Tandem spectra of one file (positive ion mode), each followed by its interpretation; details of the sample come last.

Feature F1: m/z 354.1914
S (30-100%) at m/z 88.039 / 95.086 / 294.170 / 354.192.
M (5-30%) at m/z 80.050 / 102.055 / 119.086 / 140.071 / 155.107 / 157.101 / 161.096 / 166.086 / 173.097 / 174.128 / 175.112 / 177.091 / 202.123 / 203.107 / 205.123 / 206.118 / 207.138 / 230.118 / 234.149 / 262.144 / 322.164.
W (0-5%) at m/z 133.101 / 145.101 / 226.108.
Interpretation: By mass alone: 174.128 C12H16N+, 155.107 C9H15O2+, 140.071 C7H10NO2+, 133.101 C10H13+, 119.086 C9H11+, 102.055 C4H8NO2+, 95.086 C7H11+, 88.039 C3H6NO2+, 80.050 C5H6N+. Retention 5.7 min.

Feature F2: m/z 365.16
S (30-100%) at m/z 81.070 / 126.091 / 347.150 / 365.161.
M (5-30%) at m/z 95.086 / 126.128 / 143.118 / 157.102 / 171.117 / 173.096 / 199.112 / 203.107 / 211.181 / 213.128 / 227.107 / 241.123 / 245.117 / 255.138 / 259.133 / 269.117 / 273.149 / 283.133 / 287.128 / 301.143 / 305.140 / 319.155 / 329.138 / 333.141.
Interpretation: By mass alone: 171.117 C13H15+, 143.118 C7H15N2O+, 126.128 C8H16N+, 126.091 C7H12NO+, 95.086 C7H11+, 81.070 C6H9+. Retention 5.6 min.

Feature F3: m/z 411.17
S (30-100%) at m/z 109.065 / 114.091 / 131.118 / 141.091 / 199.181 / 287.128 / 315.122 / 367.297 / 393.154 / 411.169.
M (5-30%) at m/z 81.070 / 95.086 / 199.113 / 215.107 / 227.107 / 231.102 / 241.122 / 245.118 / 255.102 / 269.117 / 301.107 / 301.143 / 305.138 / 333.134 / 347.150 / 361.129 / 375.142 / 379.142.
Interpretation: Probably not a sample metabolite as such: calcium adduct ion, CaC16H34NO6Cl+. A better scan would help confirm this. Retention 5.7 min.

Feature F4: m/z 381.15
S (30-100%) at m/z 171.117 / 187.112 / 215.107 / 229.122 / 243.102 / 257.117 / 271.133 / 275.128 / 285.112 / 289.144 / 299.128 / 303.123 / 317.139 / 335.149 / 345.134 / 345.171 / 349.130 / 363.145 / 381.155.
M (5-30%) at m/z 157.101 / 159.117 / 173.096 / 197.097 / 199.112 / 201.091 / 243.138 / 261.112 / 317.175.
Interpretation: Probably not a sample metabolite as such: calcium adduct ion, CaC14H31NO6S+. Retention 5.7 min.

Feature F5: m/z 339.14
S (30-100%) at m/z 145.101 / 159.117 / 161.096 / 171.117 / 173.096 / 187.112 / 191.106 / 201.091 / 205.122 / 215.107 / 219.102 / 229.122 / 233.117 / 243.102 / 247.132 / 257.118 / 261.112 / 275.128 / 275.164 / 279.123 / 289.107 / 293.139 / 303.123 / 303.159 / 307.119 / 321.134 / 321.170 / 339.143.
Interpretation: Probably not a sample metabolite as such: calcium adduct ion, CaC17H28O2Cl+. Retention 5.7 min.

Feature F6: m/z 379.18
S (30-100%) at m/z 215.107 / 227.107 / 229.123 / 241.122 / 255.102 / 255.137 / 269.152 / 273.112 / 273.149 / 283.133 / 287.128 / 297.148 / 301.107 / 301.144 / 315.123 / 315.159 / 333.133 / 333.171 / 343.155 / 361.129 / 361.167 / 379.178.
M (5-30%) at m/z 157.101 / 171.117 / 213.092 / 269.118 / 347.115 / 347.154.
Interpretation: Probably not a sample metabolite as such: calcium adduct ion, CaC16H34NO4Cl+. Retention 5.7 min.

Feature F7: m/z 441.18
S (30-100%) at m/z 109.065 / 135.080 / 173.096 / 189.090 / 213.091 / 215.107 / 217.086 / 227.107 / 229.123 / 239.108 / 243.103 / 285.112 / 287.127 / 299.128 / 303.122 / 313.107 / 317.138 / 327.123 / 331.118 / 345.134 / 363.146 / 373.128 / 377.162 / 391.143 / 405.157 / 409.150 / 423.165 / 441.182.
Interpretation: Probably not a sample metabolite as such: calcium adduct ion, CaC17H36NO7Cl+. Retention 5.6 min.

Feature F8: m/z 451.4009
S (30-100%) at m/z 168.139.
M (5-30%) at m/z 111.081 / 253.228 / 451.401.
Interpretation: By mass alone: 168.139 C10H18NO+, 111.081 C7H11O+. Retention 5.7 min.

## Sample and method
Source given for the study: environmental samples
MS platform: Q Exactive
Study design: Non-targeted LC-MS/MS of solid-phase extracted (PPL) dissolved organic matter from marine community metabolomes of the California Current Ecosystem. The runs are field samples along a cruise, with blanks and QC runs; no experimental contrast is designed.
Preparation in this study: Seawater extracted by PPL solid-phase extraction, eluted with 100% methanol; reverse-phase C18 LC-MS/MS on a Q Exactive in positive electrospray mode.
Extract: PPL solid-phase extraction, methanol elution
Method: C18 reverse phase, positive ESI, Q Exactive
Material: seawater dissolved organic matter
Study: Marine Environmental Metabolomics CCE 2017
